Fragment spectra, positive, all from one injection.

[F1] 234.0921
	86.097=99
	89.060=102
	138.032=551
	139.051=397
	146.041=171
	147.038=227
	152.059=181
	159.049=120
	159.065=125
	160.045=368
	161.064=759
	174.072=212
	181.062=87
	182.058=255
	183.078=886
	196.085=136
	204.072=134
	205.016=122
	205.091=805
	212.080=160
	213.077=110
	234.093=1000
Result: Neutral losses: C2H4O2 to 174.072. By mass alone: 89.060 C4H9O2+, 86.097 C5H12N+. tR 127 s.

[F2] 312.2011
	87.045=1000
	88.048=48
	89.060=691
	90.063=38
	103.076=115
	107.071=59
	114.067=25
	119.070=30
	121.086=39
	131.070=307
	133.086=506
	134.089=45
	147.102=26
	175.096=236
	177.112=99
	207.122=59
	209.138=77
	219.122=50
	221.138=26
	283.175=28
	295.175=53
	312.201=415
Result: C13H30NO7+; most likely C13H26O7 as [M+NH4]+. No structure assigned. tR 123 s.
Fragment ions: m/z 87.045 C4H7O2+; m/z 89.060 C4H9O2+; m/z 103.076 C5H11O2+; m/z 107.071 C4H11O3+; m/z 131.070 C6H11O3+; m/z 177.112 C8H17O4+; m/z 207.122 C9H19O5+; m/z 209.138 C9H21O5+; m/z 219.122 C10H19O5+ loss of C3H11NO2; m/z 295.175 C13H27O7+ loss of NH3; m/z 312.201 C13H30NO7+ (precursor)
Candidates for C13H26O7 [M+NH4]+, with the chance of each: COCCOCCOCCOCCOCCC(=O)OC: 0.29; OCCOCCOCCOCCOCCOCC1CO1: 0.04; COCCOCCOCCOCCOCCOCC=O: 0.04; none of these: 0.63

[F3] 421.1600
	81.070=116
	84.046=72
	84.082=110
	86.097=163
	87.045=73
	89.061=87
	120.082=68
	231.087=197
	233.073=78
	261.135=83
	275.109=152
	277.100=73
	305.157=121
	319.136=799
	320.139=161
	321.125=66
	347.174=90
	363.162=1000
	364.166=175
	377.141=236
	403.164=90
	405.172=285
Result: By mass alone: 86.097 C5H12N+, 81.070 C6H9+. tR 115 s.

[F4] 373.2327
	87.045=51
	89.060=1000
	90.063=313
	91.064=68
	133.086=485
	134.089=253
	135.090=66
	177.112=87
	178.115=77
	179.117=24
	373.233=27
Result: By mass alone: 89.060 C4H9O2+, 87.045 C4H7O2+. tR 118 s.

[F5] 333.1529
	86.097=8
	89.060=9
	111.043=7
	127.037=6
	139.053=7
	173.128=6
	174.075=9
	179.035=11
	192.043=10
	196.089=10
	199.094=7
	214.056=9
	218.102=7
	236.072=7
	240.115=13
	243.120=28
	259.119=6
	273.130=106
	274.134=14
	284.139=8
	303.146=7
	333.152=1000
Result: By mass alone: 89.060 C4H9O2+, 86.097 C5H12N+. tR 128 s.

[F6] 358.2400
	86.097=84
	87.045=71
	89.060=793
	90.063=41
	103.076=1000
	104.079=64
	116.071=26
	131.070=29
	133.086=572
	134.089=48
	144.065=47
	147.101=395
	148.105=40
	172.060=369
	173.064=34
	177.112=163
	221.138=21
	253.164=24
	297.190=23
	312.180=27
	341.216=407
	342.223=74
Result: By mass alone: 103.076 C5H11O2+, 89.060 C4H9O2+, 87.045 C4H7O2+, 86.097 C5H12N+. tR 128 s.

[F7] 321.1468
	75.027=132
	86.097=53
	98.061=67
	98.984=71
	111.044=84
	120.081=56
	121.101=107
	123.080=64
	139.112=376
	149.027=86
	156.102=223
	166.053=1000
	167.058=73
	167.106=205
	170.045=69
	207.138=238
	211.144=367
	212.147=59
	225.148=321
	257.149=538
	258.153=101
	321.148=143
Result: By mass alone: 121.101 C9H13+, 120.081 C8H10N+, 111.044 C6H7O2+, 98.061 C5H8NO+, 86.097 C5H12N+. Formula candidates: C13H25N2O5S+ 0.17. tR 124 s.

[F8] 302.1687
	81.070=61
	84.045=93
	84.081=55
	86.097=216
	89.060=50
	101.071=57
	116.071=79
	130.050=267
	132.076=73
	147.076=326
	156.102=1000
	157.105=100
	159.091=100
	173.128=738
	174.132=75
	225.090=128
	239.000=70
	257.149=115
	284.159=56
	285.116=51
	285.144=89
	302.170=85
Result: Neutral losses: CH3NO to 257.149. By mass alone: 159.091 C10H11N2+, 147.076 C5H11N2O3+, 116.071 C5H10NO2+, 101.071 C4H9N2O+, 89.060 C4H9O2+, 86.097 C5H12N+, 84.081 C5H10N+, 84.045 C4H6NO+, 81.070 C6H9+. tR 123 s.

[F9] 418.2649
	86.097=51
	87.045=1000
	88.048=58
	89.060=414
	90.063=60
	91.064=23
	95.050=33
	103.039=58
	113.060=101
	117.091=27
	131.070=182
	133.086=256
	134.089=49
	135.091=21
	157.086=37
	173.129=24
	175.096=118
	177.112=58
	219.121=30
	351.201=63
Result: [M+NH4]+ of C17H36O10; a weak lead is COC(O)COCCOCCOCCOCCOCCOCCOCCO or something close to it. tR 123 s.
Fragment ions: m/z 87.045 C4H7O2+; m/z 89.060 C4H9O2+; m/z 103.039 C4H7O3+; m/z 113.060 C6H9O2+; m/z 131.070 C6H11O3+; m/z 175.096 C8H15O4+; m/z 177.112 C8H17O4+; m/z 351.201 C16H31O8+ loss of CH9NO2
Candidates for C17H36O10 [M+NH4]+, with the chance of each: COC(O)COCCOCCOCCOCCOCCOCCOCCO: 0.17; none of these: 0.83

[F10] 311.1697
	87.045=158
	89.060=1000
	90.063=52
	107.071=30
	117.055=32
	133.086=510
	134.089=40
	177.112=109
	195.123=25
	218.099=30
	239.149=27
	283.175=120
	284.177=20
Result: [M+H]+ of C13H26O8; best candidate, uncertain: O=COCCOCCOCCOCCOCCOCCO. tR 120 s.
Fragment ions: m/z 87.045 C4H7O2+; m/z 89.060 C4H9O2+; m/z 177.112 C8H17O4+; m/z 283.175 C12H27O7+ loss of CO
Candidates for C13H26O8 [M+H]+, with the chance of each: O=COCCOCCOCCOCCOCCOCCO: 0.69; none of these: 0.31

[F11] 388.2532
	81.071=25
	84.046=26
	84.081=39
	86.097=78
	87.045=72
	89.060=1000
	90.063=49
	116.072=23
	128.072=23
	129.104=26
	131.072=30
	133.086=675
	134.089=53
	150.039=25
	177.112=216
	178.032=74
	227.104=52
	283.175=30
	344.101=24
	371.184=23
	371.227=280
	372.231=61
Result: [M+NH4]+ of C16H34O9, probably Octaethylene glycol, OCCOCCOCCOCCOCCOCCOCCOCCO. Class: Organooxygen compounds. tR 126 s.
Fragment ions: m/z 87.045 C4H7O2+; m/z 89.060 C4H9O2+ from *CCOCCO; m/z 177.112 C8H17O4+ from *CCOCCOCCOCCO; m/z 371.227 C16H35O9+ loss of NH3
Candidates for C16H34O9 [M+NH4]+, with the chance of each: Octaethylene glycol, OCCOCCOCCOCCOCCOCCOCCOCCO: 0.88; none of these: 0.12

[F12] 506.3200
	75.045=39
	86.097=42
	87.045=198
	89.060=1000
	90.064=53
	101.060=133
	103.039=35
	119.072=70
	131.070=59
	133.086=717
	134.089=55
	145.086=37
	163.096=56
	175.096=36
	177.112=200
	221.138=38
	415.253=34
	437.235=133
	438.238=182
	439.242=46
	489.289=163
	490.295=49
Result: Tentative composition C21H48NO12+. A better scan would help confirm this. tR 127 s.
Fragment ions: m/z 87.045 C4H7O2+; m/z 89.060 C4H9O2+; m/z 101.060 C5H9O2+; m/z 131.070 C6H11O3+; m/z 163.096 C7H15O4+; m/z 177.112 C8H17O4+; m/z 489.289 C21H45O12+ loss of NH3

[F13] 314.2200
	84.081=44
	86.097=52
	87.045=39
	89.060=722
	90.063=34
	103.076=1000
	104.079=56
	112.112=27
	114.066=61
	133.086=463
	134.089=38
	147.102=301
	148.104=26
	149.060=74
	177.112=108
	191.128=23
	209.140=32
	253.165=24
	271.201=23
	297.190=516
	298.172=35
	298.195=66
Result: By mass alone: 103.076 C5H11O2+, 89.060 C4H9O2+, 86.097 C5H12N+. tR 117 s.

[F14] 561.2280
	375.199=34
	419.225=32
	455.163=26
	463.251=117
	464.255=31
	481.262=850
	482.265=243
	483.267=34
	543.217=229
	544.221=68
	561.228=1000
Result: C20H43NaO14P+; most likely C20H43O14P as [M+Na]+. No structure assigned. tR 117 s.
Fragment ions: m/z 463.251 C20H40NaO10+ loss of H3PO4; m/z 481.262 C20H42NaO11+ loss of HPO3; m/z 543.217 C20H41NaO13P+ loss of H2O; m/z 561.228 C20H43NaO14P+ (precursor)
Candidates for C20H43O14P [M+Na]+, with the chance of each: O=P(O)(O)OCCOCCOCCOCCOCCOCCOCCOCCOCCOCCO (in silico): 0.16; none of these: 0.84

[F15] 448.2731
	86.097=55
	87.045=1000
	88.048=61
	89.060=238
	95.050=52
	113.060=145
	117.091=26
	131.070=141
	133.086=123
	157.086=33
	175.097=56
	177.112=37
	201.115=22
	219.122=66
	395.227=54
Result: Tentative composition C18H42NO11+. tR 119 s.
Fragment ions: m/z 87.045 C4H7O2+; m/z 89.060 C4H9O2+; m/z 95.050 C6H7O+; m/z 113.060 C6H9O2+; m/z 131.070 C6H11O3+; m/z 175.097 C8H15O4+; m/z 219.122 C10H19O5+; m/z 395.227 C18H35O9+ loss of 2 H2O + NH3

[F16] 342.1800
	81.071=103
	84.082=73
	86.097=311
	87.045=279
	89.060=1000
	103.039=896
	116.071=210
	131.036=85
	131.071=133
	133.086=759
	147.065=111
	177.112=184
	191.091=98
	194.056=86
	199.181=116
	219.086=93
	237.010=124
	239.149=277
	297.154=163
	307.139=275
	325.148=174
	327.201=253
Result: By mass alone: 116.071 C5H10NO2+, 103.039 C4H7O3+, 89.060 C4H9O2+, 87.045 C4H7O2+, 86.097 C5H12N+. tR 117 s.

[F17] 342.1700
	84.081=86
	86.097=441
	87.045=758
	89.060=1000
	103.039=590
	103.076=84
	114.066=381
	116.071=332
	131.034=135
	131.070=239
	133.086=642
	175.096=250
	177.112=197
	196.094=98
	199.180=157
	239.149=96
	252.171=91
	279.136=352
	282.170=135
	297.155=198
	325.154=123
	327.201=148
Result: By mass alone: 116.071 C5H10NO2+, 103.076 C5H11O2+, 103.039 C4H7O3+, 89.060 C4H9O2+, 87.045 C4H7O2+, 86.097 C5H12N+, 84.081 C5H10N+. tR 123 s.

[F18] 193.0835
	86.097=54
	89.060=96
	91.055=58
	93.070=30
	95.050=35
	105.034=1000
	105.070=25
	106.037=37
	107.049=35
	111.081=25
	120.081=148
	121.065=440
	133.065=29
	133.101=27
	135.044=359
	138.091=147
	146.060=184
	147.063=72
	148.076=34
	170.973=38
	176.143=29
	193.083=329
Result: By mass alone: 120.081 C8H10N+, 89.060 C4H9O2+. tR 124 s.

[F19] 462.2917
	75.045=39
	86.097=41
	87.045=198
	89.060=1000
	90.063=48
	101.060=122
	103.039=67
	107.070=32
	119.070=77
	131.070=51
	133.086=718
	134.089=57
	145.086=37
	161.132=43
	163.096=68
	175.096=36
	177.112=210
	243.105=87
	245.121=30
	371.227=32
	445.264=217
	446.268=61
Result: [M+NH4]+ of C19H40O11; a weak lead is OCCOCCOCCOCCOCCOCCOCCOCCOCCOCO or something close to it. tR 121 s.
Fragment ions: m/z 87.045 C4H7O2+; m/z 89.060 C4H9O2+; m/z 101.060 C5H9O2+; m/z 103.039 C4H7O3+; m/z 119.070 C5H11O3+; m/z 131.070 C6H11O3+; m/z 161.132 C12H17+; m/z 163.096 C7H15O4+; m/z 177.112 C8H17O4+; m/z 445.264 C19H41O11+ loss of NH3
Candidates for C19H40O11 [M+NH4]+, with the chance of each: OCCOCCOCCOCCOCCOCCOCCOCCOCC(O)CO (in silico): 0.08; OCCOCCOCCOCCOCCOCCOCCOCCOCCOCO: 0.03; none of these: 0.89

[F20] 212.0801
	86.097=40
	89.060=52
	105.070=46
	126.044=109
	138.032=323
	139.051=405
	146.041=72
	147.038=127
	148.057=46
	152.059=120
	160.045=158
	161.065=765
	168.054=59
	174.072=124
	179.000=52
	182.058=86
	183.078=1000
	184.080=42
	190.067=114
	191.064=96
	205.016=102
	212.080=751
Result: Neutral losses: C2H4O2 to 152.059. By mass alone: 89.060 C4H9O2+. tR 119 s.

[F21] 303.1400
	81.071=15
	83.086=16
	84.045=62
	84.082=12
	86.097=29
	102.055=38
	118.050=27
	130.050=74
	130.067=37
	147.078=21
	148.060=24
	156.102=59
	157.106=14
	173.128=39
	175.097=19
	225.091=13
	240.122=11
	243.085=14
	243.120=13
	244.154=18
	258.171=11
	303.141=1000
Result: Neutral losses: C2H4O2 to 243.120. By mass alone: 102.055 C4H8NO2+, 86.097 C5H12N+, 84.045 C4H6NO+, 83.086 C6H11+. tR 117 s.

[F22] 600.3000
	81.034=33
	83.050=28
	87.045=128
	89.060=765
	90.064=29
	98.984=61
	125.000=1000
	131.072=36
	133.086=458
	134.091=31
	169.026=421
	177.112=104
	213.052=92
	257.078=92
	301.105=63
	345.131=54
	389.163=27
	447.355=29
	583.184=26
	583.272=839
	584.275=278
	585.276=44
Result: C22H51NO15P+; most likely C22H47O15P as [M+NH4]+. No structure assigned. Class: Organic phosphoric acids and derivatives. tR 120 s.
Fragment ions: m/z 89.060 C4H9O2+; m/z 98.984 H4O4P+; m/z 125.000 C2H6O4P+; m/z 169.026 C4H10O5P+; m/z 177.112 C8H17O4+; m/z 213.052 C6H14O6P+; m/z 257.078 C8H18O7P+; m/z 301.105 C10H22O8P+; m/z 583.272 C22H48O15P+ loss of NH3
Candidates for C22H47O15P [M+NH4]+, with the chance of each: O=P(O)(O)OCCOCCOCCOCCOCCOCCOCCOCCOCCOCCOCCO (in silico): 0.20; none of these: 0.80

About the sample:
Organism or sample type: Homo sapiens
Acquired on: Q Exactive
Preparation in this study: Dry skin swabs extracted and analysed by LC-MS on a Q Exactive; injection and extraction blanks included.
Study design: Skin swabs from the left hip of two human corpses were collected at multiple time points during a forensic decomposition study. The design follows days since placement and the transition before and after body rupture.
This injection: time: 14 days since placement; clinical group: post rupture; material: skin swab, left hip (dry swab)
Title: Swabs from Forensics Body Decomposition Project
MassIVE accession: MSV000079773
